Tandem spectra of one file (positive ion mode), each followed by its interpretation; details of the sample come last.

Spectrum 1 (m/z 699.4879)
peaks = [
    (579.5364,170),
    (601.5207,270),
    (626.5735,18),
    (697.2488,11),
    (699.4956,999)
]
Ion C37H73NaO8P+, likely [M+Na]+ of C37H73O8P; structure open. Likely class: Glycerophospholipids. RT 590 s.
Peaks:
  579.5364 C35H72NaO4+ loss of C2HO4P
  601.5207 C37H70NaO4+ loss of H3PO4
  699.4956 C37H73NaO8P+ precursor

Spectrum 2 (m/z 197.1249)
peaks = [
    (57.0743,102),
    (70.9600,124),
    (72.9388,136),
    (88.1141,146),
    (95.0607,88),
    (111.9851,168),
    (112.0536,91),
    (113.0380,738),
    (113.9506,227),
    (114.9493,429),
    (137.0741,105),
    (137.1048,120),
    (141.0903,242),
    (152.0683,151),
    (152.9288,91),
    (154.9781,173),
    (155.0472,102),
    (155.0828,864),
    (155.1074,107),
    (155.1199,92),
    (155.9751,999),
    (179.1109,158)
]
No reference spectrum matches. No confident formula. Losses from the precursor: C2H7N to 152.0683, C2H4O2 to 137.1048. RT 705 s.

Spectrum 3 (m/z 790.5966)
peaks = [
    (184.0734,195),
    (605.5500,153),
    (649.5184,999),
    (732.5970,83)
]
Tentatively the lipid PS O-37:1 (C43H84NO9P, [M+H]+). RT 393 s.
Peaks:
  184.0734 C5H15NO4P+
  605.5500 C39H73O4+ loss of C4H12NO5P
  649.5184 C36H74O7P+ loss of C7H11NO2

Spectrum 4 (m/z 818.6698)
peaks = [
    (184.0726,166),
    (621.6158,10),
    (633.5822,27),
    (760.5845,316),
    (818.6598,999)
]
Tentatively the lipid PC 38:0 (C46H92NO8P, [M+H]+). RT 530 s.
Peaks:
  184.0726 C5H15NO4P+
  633.5822 C41H77O4+ loss of C5H16NO4P
  760.5845 C42H83NO8P+ loss of C4H10
  818.6598 C46H93NO8P+ precursor

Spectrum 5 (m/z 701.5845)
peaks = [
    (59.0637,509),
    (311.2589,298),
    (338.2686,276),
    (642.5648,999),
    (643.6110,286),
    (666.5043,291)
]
Tentative composition C43H77N2O5+. This ion alone may not settle the call. RT 468 s.

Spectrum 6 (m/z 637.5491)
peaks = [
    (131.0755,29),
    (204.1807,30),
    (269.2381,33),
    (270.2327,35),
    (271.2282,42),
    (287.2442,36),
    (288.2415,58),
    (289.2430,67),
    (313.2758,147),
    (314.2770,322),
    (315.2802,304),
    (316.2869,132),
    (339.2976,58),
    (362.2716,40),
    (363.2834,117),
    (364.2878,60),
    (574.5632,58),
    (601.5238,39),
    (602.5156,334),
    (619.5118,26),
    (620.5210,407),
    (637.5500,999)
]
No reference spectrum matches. No confident formula. Losses from the precursor: NH3 to 620.5210, H2O + NH3 to 602.5156. RT 453 s.

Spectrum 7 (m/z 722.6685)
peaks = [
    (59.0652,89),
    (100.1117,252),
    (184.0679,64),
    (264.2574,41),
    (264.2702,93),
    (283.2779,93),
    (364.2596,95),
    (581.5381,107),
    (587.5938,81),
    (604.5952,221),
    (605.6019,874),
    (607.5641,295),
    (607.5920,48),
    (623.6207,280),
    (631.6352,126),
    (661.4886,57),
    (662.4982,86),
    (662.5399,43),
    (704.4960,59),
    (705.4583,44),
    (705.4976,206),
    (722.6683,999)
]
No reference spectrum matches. Ranked ion formulas (unconfirmed): C45H88NO5+ (score 0.21, explains 62%). Low-mass fragments fit 100.1117 C6H14N+. RT 508 s.

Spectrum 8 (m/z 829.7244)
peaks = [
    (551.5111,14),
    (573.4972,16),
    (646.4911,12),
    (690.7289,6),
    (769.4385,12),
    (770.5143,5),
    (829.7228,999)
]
Tentative composition C53H97O6+. RT 635 s.

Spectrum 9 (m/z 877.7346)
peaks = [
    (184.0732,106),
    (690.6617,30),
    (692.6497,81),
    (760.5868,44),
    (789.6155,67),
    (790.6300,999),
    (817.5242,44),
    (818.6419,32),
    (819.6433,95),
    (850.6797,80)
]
Likely the lipid PC 41:0 (C49H98NO8P, [M+NH4]+). RT 487 s.
Peaks:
  184.0732 C5H15NO4P+
  790.6300 C44H89NO8P+ loss of C5H13N

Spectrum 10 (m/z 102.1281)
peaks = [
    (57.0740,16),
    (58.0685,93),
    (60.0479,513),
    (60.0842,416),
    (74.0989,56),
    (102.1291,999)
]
Tentative composition C6H16N+. RT 589 s.

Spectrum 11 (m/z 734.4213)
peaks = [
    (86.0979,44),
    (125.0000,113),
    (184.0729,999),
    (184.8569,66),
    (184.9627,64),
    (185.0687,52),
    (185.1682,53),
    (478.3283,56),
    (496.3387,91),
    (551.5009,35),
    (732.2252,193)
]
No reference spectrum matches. Ranked ion formulas (unconfirmed): C36H65NO12P+ (score 0.15, explains 64%); C34H66NNaO12P+ (score 0.14, explains 64%). RT 397 s.

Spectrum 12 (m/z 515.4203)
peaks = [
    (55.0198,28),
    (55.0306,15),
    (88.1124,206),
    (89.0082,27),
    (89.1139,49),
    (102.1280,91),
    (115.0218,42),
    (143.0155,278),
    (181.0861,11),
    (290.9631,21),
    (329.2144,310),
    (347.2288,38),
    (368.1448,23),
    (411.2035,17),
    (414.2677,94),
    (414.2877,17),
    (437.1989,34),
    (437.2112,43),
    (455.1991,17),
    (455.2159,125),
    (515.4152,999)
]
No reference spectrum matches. No confident formula. Low-mass fragments fit 102.1280 C6H16N+, 88.1124 C5H14N+. RT 579 s.

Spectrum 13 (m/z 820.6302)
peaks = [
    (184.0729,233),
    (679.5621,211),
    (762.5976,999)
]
Tentatively the lipid HexCer 40:2;O3 (C46H87NO9, [M+Na]+). This ion alone may not settle the call. RT 438 s.

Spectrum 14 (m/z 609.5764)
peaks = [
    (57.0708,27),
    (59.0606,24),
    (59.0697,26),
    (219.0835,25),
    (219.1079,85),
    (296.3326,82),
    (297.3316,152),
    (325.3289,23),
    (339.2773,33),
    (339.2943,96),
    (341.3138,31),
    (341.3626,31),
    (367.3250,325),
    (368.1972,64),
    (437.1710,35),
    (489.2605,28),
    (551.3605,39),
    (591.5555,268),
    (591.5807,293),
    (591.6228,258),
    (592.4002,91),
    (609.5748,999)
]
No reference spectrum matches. No confident formula. Low-mass fragments fit 59.0606 C2H7N2+, 57.0708 C4H9+. RT 532 s.

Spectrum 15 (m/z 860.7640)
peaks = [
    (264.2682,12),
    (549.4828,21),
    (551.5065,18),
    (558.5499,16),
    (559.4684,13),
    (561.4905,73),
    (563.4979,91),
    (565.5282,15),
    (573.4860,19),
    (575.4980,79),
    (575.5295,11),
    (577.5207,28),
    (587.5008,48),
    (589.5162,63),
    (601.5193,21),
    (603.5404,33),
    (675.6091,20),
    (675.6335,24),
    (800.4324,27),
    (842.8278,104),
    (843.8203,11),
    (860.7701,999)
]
The ion is C54H102NO6+. RT 620 s.

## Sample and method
Sample origin: Mus musculus
Sample: material: retina; health: control; genotype: db/m; enos background: +/+
Study: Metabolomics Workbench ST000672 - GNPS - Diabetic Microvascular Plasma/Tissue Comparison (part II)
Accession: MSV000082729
